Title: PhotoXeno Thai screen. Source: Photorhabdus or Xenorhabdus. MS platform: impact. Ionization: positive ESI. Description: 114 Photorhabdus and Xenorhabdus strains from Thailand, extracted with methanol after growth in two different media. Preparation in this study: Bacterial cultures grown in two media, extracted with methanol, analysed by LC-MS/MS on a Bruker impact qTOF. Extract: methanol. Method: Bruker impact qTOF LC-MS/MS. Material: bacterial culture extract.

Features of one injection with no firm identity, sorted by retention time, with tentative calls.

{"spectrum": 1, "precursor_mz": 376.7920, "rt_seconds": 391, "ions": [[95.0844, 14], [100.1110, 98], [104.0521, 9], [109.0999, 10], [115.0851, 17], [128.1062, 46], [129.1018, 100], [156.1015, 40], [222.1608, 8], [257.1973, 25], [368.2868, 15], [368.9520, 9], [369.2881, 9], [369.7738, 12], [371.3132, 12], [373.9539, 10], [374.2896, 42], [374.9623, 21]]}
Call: Small ions: 115.0851 C5H11N2O+, 100.1110 C6H14N+.

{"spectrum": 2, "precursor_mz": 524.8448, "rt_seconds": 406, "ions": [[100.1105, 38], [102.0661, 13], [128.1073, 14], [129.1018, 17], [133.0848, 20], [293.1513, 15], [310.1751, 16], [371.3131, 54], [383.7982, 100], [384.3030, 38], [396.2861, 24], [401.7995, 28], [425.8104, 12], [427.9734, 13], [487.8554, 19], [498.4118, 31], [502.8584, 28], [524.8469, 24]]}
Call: Small ions: 100.1105 C6H14N+.

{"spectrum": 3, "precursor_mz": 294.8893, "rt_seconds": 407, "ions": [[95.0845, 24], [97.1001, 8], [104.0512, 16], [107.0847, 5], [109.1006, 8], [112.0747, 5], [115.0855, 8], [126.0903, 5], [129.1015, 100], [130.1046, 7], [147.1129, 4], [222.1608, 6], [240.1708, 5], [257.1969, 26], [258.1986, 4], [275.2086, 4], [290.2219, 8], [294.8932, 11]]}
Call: No confident match or formula.

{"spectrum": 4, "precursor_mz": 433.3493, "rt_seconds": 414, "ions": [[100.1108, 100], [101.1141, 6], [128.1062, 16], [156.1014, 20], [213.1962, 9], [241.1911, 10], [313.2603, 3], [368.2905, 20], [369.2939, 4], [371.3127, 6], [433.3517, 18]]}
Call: Ranked ion formulas (unconfirmed): C25H45N4O2+ (score 0.08, explains 78%). Small ions: 100.1108 C6H14N+.

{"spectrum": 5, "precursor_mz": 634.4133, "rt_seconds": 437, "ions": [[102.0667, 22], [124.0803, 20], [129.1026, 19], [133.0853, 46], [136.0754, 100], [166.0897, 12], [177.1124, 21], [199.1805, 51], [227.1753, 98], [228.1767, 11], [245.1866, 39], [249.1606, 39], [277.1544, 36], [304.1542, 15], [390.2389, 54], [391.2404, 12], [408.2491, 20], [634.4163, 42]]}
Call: C33H56N5O7+; most likely C33H55N5O7 as [M+H]+. No structure assigned. Confidence 0.75.
Possible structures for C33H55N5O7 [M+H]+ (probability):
  CCC(C)C(NC(=O)C(CC(C)C)NC(=O)C(NC(=O)C(NC(=O)C(N)Cc1ccc(O)cc1)C(C)CC)C(C)CC)C(=O)O (in silico): 0.04
  CCC(C)C(NC(=O)C(CC(C)C)NC(=O)C(Cc1ccc(O)cc1)NC(=O)C(NC(=O)C(N)CC(C)C)C(C)CC)C(=O)O (in silico): 0.03
  CCC(C)C(N)C(=O)NC(Cc1ccc(O)cc1)C(=O)NC(C(=O)NC(C(=O)NC(CC(C)C)C(=O)O)C(C)CC)C(C)CC (in silico): 0.03
  not listed: 0.90
Peak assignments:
  m/z 102.0667 C3H8N3O+
  m/z 129.1026 C6H13N2O+
  m/z 136.0754 C8H10NO+
  m/z 199.1805 C11H23N2O+
  m/z 227.1753 C12H23N2O2+
  m/z 390.2389 C21H32N3O4+
  m/z 408.2491 C21H34N3O5+
  m/z 634.4163 C33H56N5O7+ (precursor)

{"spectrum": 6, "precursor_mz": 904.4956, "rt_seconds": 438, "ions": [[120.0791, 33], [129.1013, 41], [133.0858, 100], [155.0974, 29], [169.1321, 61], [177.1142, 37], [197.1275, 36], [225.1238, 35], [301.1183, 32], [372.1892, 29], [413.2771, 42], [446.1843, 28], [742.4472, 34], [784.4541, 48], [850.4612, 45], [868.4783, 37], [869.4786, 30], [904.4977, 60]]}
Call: Losses from the precursor: 2 H2O to 868.4783, 3 H2O to 850.4612, C6H10O5 to 742.4472.

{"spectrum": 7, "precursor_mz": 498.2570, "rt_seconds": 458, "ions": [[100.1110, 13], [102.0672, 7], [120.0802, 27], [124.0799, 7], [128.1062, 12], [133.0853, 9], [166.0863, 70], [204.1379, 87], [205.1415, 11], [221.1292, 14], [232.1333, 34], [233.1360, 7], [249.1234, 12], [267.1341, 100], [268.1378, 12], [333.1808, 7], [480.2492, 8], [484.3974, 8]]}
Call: C27H36N3O6+; most likely C27H35N3O6 as [M+H]+. No structure assigned. Confidence 0.79.
Peak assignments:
  m/z 100.1110 C6H14N+
  m/z 120.0802 C8H10N+
  m/z 128.1062 C7H14NO+
  m/z 166.0863 C9H12NO2+
  m/z 204.1379 C13H18NO+
  m/z 232.1333 C14H18NO2+
  m/z 480.2492 C27H34N3O5+ (H2O lost)

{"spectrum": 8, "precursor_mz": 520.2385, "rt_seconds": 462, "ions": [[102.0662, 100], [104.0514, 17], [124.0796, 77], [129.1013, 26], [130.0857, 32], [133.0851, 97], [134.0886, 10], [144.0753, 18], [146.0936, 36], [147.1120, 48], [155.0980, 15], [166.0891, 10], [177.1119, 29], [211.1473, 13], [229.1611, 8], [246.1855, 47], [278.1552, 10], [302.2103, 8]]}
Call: Best ion formula, uncertain: C27H35N3NaO6+. Another ion of the same compound would help confirm this. Confidence 0.78.
Peak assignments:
  m/z 102.0662 C3H8N3O+
  m/z 129.1013 C6H13N2O+
  m/z 130.0857 C6H12NO2+
  m/z 146.0936 C8H13NNa+
  m/z 211.1473 C16H19+
  m/z 246.1855 C16H24NO+

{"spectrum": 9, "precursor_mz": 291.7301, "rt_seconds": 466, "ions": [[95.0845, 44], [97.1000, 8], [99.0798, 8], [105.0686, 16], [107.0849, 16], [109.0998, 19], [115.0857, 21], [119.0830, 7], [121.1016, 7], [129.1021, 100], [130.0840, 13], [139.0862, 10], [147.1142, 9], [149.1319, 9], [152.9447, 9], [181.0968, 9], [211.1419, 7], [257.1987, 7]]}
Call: No annotation.

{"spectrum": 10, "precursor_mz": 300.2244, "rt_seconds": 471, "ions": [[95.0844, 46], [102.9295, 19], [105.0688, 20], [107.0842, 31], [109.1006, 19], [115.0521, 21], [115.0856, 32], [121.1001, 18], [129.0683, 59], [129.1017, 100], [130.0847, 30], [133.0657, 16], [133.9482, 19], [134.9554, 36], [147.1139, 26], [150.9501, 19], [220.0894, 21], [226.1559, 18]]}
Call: Ranked ion formulas (unconfirmed): C15H30N3O3+ (score 0.10, explains 69%). Small ions: 115.0856 C5H11N2O+.

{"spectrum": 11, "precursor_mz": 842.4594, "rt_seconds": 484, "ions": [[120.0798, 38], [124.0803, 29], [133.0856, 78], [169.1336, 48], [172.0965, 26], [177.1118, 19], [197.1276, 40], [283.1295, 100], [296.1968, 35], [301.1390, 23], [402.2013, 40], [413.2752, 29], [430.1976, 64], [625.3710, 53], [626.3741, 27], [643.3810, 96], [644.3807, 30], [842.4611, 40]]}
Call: C42H64N7O11+; most likely C42H63N7O11 as [M+H]+. No structure assigned. Likely class: Peptidomimetics. Confidence 0.79.
Possible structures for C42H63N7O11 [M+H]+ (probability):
  CCCC(=O)NC(C(=O)NC1C(=O)NC(Cc2ccccc2)C(=O)N2CCCC2C(=O)NC(C(C)C)C(=O)NC(C(C)C)C(=O)NC(C(C)C)C(=O)OC1C)C(C)C(=O)O (in silico): 0.08
  CCCC(=O)NC(C(=O)NC1C(=O)NC(Cc2ccccc2)C(=O)N2CCCC2C(=O)NC(C(C)C)C(=O)NC(C(C)C)C(=O)NC(C(C)C)C(=O)OC1C(=O)O)C(C)C (in silico): 0.05
  not listed: 0.87
Peak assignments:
  m/z 120.0798 C8H10N+
  m/z 169.1336 C9H17N2O+
  m/z 172.0965 C8H14NO3+
  m/z 197.1276 C10H17N2O2+
  m/z 842.4611 C42H64N7O11+ (precursor)

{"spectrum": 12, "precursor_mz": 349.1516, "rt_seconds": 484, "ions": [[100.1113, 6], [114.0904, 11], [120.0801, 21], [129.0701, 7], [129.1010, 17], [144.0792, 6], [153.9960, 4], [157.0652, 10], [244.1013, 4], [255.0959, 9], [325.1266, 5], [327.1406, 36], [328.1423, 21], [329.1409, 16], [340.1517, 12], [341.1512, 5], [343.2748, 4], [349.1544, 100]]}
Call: Small ions: 100.1113 C6H14N+.

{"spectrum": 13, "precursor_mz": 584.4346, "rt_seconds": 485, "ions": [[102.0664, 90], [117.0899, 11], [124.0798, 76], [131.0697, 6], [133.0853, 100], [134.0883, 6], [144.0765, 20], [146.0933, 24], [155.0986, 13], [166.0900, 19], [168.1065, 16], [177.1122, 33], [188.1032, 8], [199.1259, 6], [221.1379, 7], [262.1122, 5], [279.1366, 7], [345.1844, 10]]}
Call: C30H58N5O6+; most likely C30H57N5O6 as [M+H]+. No structure assigned. This scan alone may not settle the call. Confidence 0.91.
Possible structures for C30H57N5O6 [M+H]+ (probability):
  CC(C)CC(N)C(=O)NC(CC(C)C)C(=O)NC(CC(C)C)C(=O)NC(CC(C)C)C(=O)NC(CC(C)C)C(=O)O: 0.30
  CCC(C)C(NC(=O)C(CC(C)C)NC(=O)C(NC(=O)C(CC(C)C)NC(=O)C(N)CC(C)C)C(C)CC)C(=O)O: 0.03
  not listed: 0.67
Peak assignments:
  m/z 102.0664 C3H8N3O+
  m/z 117.0899 C6H13O2+
  m/z 131.0697 C6H11O3+
  m/z 144.0765 C5H10N3O2+
  m/z 262.1122 C8H16N5O5+
  m/z 279.1366 C19H19O2+

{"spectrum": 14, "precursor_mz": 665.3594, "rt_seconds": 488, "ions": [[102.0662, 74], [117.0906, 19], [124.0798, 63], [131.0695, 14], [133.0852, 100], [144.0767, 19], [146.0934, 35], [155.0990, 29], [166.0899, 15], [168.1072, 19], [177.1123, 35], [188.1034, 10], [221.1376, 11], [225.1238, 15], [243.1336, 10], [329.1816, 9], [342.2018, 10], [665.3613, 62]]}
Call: Best ion formula, uncertain: C33H50N6NaO7+. Another ion of the same compound would help confirm this. Confidence 0.57.
Peak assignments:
  m/z 102.0662 C3H8N3O+
  m/z 117.0906 C6H13O2+
  m/z 131.0695 C6H11O3+
  m/z 665.3613 C33H50N6NaO7+ (precursor)

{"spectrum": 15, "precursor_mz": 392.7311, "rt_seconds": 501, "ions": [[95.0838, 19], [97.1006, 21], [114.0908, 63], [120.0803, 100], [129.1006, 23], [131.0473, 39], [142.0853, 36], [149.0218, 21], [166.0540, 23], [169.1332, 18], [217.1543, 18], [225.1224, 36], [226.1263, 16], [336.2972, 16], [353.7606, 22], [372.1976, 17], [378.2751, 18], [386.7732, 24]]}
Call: Small ions: 97.1006 C7H13+.

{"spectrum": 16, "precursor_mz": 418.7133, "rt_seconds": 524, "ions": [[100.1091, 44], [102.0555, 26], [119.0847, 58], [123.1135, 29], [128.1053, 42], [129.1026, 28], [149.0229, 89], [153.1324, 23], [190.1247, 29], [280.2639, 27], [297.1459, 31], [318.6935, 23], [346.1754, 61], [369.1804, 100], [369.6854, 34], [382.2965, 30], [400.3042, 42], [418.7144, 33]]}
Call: Small ions: 102.0555 C4H8NO2+.

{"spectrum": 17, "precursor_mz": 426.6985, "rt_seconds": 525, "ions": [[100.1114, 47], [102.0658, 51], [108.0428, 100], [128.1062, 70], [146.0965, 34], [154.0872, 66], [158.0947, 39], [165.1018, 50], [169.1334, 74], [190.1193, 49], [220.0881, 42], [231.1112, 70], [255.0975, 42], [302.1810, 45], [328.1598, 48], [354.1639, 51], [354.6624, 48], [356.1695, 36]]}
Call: Small ions: 154.0872 C8H12NO2+, 100.1114 C6H14N+.

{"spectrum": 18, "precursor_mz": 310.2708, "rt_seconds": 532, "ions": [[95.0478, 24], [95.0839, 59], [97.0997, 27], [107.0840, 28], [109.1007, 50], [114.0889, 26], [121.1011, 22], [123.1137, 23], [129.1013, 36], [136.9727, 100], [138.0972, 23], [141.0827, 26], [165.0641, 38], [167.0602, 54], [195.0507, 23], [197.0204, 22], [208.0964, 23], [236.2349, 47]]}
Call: Best ion formula, uncertain: C19H36NO2+. Some main peaks are unassigned, so the spectrum may be mixed.

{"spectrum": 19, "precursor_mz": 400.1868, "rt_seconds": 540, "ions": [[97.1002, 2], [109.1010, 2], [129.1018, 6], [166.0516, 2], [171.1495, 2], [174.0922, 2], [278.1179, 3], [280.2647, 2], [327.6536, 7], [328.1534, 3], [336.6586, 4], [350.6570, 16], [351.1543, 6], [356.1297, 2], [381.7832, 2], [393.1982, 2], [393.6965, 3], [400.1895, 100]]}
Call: Small ions: 97.1002 C7H13+.

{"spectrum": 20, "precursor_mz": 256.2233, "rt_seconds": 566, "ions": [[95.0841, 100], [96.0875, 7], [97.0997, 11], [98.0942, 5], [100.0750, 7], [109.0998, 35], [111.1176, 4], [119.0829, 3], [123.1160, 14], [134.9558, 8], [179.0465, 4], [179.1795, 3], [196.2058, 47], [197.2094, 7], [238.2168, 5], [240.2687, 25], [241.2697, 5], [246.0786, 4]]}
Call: Best ion formula, uncertain: C15H30NO2+. Confidence 0.82.
Peak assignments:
  m/z 95.0841 C7H11+ (C8H19NO2 lost)
  m/z 97.0997 C7H13+ (C8H17NO2 lost)
  m/z 98.0942 C6H12N+ (C9H18O2 lost)
  m/z 100.0750 C5H10NO+ (C10H20O lost)
  m/z 109.0998 C8H13+ (C7H17NO2 lost)
  m/z 111.1176 C8H15+ (C7H15NO2 lost)
  m/z 123.1160 C9H15+ (C6H15NO2 lost)
  m/z 196.2058 C13H26N+ (C2H4O2 lost)
  m/z 238.2168 C15H28NO+ (H2O lost)

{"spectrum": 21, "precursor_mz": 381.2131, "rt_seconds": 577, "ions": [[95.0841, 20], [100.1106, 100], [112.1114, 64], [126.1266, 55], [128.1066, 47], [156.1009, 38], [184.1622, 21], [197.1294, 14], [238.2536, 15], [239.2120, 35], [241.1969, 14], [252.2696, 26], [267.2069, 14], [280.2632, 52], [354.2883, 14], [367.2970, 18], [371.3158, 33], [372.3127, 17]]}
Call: Small ions: 126.1266 C8H16N+, 112.1114 C7H14N+, 100.1106 C6H14N+.

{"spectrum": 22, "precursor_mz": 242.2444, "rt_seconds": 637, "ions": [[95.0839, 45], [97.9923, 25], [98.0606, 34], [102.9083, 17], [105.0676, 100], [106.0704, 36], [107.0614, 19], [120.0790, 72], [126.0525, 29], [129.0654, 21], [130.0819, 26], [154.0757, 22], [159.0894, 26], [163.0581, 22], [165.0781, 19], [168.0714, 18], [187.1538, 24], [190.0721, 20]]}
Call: Ranked ion formulas (unconfirmed): C15H32NO+ (score 0.40, explains 29%).

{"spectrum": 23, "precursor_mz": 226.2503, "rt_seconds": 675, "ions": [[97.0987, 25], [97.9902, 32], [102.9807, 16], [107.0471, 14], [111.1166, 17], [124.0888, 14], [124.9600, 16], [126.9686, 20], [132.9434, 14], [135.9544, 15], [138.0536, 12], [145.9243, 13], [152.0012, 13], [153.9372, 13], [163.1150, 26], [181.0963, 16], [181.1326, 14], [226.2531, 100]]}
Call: Best ion formula, uncertain: C15H32N+. This scan alone may not settle the call. Some main peaks are unassigned, so the spectrum may be mixed.

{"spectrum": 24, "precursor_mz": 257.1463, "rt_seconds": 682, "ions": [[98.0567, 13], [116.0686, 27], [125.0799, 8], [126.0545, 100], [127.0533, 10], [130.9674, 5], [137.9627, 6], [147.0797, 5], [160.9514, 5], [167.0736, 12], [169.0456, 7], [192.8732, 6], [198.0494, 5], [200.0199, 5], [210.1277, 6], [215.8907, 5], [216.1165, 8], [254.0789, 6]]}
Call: Ranked ion formulas (unconfirmed): C12H21N2O4+ (score 0.08, explains 40%). Small ions: 116.0686 C5H10NO2+.

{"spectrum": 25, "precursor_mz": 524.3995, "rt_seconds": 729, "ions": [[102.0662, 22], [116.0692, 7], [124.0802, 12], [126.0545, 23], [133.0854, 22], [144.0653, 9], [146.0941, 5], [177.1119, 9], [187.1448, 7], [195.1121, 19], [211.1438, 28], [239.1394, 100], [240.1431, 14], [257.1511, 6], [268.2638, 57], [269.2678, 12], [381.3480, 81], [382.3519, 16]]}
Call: Ranked ion formulas (unconfirmed): C29H54N3O5+ (score 0.29, explains 96%). Small ions: 116.0692 C5H10NO2+.
